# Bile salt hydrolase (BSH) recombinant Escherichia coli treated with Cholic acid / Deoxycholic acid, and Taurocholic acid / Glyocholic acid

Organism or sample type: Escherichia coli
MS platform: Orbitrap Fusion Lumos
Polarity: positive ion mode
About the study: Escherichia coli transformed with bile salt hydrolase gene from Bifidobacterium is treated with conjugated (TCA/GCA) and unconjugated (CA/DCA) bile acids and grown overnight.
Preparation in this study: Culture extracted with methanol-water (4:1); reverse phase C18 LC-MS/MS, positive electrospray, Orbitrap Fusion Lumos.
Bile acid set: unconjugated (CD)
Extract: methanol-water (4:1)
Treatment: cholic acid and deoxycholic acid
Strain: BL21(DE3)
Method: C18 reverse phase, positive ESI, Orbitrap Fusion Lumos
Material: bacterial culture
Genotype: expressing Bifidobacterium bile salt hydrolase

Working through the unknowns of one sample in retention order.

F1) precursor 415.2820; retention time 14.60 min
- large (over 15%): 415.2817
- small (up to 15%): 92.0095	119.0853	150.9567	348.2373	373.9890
[M+Na]+ of C24H40O4; probably ChenoDeoxyCholic acid, CC(CCC(=O)O)C1CCC2C3C(O)CC4CC(O)CCC4(C)C3CCC12C or a near isomer. Class: Steroids and steroid derivatives. A better scan would help confirm this.
Candidates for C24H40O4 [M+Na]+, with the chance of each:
Deoxycholic acid, CC(CCC(=O)O)C1CCC2C3CCC4CC(O)CCC4(C)C3CC(O)C12C, p=29%
CC(CCC(=O)O)C1CCC2C3CCC4CC(O)CCC4(C)C3C(O)CC12C, p=6%
ChenoDeoxyCholic acid, CC(CCC(=O)O)C1CCC2C3C(O)CC4CC(O)CCC4(C)C3CCC12C, p=6%
none of these, p=59%
Fragment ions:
415.2817 C24H40NaO4+ (precursor)
119.0853 C9H11+

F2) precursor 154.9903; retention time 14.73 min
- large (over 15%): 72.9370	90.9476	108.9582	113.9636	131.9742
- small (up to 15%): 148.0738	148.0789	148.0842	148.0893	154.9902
Reads as inorganic or metal-containing ion.

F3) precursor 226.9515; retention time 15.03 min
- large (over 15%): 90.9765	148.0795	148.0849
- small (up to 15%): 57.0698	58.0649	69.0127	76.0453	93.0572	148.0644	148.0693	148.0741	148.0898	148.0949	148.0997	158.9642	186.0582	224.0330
Probably not a sample metabolite as such: salt cluster ion, C3H3O6Na4+.

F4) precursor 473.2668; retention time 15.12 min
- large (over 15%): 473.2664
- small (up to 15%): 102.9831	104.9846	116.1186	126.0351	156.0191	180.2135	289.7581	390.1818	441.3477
Best ion formula, uncertain: C26H42KO5+. Another ion of the same compound would help confirm this.

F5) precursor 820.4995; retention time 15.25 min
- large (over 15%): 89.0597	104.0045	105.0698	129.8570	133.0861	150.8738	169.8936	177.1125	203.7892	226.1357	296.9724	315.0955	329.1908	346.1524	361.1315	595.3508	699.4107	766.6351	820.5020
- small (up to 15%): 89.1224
By mass alone: 133.0861 C6H13O3+, 105.0698 C8H9+, 89.0597 C4H9O2+. Commonly read as 133.0861 (polyethylene glycol unit), 89.0597 (polyethylene glycol unit), though other structures fit.

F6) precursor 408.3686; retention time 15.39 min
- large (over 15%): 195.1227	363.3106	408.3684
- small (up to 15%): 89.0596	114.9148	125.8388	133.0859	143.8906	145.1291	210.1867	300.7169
[M+NH4]+ of C22H46O5; a weak lead is 2-[2-[2-(2-tetradecoxyethoxy)ethoxy]ethoxy]ethanol, CCCCCCCCCCCCCCOCCOCCOCCOCCO or something close to it. Class: Organooxygen compounds.
Candidates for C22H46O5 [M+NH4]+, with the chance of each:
2-[2-[2-(2-tetradecoxyethoxy)ethoxy]ethoxy]ethanol, CCCCCCCCCCCCCCOCCOCCOCCOCCO, p=66%
none of these, p=34%
Fragment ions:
408.3684 C22H50NO5+ (precursor)
363.3106 C20H43O5+ loss of C2H7N
195.1227 C8H19O5+

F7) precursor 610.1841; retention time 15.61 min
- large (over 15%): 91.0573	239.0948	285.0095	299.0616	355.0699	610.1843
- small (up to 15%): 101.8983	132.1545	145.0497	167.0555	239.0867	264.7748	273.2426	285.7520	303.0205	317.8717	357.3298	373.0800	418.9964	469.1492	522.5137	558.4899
Reads as siloxane background ion.

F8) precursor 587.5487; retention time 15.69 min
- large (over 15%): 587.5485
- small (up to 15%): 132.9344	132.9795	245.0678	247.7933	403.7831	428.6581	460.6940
The ion is C36H72N2NaO2+. Another ion of the same compound would help confirm this.

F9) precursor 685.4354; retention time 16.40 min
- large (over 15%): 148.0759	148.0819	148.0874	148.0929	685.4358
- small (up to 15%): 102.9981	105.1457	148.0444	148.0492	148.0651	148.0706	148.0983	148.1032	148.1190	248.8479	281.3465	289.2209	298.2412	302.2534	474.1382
Best ion formula, uncertain: C42H63NaO4P+. Another ion of the same compound would help confirm this.

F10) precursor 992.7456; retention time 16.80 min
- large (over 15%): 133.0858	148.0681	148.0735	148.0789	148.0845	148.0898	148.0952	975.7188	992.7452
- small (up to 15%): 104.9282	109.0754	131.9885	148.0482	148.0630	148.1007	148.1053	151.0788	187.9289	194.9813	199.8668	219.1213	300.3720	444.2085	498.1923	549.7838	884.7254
Losses from the precursor: NH3 to 975.7188. By mass alone: 133.0858 C6H13O3+. Commonly read as 133.0858 (polyethylene glycol unit), though other structures fit.

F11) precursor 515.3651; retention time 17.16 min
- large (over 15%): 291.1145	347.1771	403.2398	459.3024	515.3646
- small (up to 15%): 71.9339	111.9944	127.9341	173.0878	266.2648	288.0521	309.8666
[M+H]+ of C32H51O3P; a weak lead is Irgafos 38, CCOP(Oc1c(C)cc(C(C)(C)C)cc1C(C)(C)C)Oc1c(C)cc(C(C)(C)C)cc1C(C)(C)C or something close to it. Class: Benzene and substituted derivatives.
Candidates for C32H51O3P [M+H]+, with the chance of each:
Irgafos 38, CCOP(Oc1c(C)cc(C(C)(C)C)cc1C(C)(C)C)Oc1c(C)cc(C(C)(C)C)cc1C(C)(C)C, p=21%
CCCCOP(Oc1ccc(C(C)(C)C)cc1C(C)(C)C)Oc1ccc(C(C)(C)C)cc1C(C)(C)C (in silico), p=7%
tert-butyl bis(2,4-ditert-butylphenyl) phosphite, CC(C)(C)OP(Oc1ccc(C(C)(C)C)cc1C(C)(C)C)Oc1ccc(C(C)(C)C)cc1C(C)(C)C, p=7%
none of these, p=65%
Fragment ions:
515.3646 C32H52O3P+ (precursor)
459.3024 C28H44O3P+ loss of C4H8
403.2398 C24H36O3P+ loss of C8H16
347.1771 C20H28O3P+ loss of C12H24
291.1145 C16H20O3P+

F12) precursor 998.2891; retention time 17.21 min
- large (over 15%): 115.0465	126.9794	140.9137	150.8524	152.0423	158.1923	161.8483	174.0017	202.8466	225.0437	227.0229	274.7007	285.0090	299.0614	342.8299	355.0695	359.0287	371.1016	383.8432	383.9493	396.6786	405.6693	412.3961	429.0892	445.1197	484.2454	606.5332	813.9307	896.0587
Reads as siloxane background ion. A better scan would help confirm this.

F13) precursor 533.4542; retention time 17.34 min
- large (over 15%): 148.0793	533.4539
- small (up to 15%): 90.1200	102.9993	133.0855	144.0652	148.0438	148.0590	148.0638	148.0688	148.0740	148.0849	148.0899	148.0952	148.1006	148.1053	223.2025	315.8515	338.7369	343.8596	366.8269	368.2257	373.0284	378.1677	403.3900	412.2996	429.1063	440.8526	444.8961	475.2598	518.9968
Best ion formula, uncertain: C32H62NaO4+. Another ion of the same compound would help confirm this.

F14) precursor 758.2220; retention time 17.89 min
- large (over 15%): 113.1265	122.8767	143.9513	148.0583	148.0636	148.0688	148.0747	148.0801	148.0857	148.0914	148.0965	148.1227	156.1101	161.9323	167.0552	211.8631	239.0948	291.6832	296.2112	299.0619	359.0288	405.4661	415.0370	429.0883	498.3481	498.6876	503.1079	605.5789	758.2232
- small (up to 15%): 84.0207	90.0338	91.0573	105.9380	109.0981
Reads as siloxane background ion. A better scan would help confirm this.

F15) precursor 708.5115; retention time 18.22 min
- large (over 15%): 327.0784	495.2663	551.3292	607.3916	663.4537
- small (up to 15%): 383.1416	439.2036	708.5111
Losses from the precursor: C2H7N to 663.4537. Ranked ion formulas (unconfirmed): C44H71NO4P+ 0.18.

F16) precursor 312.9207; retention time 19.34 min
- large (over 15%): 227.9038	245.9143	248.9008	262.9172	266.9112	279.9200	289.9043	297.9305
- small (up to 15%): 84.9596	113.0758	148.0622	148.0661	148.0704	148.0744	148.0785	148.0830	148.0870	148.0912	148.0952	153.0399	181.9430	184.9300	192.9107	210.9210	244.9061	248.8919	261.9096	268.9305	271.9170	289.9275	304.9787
Reads as inorganic or metal-containing ion.

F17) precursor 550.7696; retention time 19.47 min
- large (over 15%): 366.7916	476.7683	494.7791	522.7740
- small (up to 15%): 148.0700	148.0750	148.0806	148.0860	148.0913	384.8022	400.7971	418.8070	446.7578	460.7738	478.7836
Reads as inorganic or metal-containing ion.
